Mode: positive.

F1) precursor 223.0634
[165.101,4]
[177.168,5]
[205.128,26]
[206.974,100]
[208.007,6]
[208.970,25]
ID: Likely siloxane background ion. A better scan would help confirm this. (p = 0.93). RT = 8.1 min

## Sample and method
Organism: Homo sapiens
Instrument: LTQ Orbitrap Velos
Study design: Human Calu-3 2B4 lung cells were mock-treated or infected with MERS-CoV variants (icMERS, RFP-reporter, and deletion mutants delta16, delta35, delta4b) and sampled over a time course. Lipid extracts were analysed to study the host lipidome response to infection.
Material: Calu-3 2B4 cells
Treatment: MERS-CoV delta4b mutant infection
Method: lipidomics, positive mode
Time: 7 hours
Title: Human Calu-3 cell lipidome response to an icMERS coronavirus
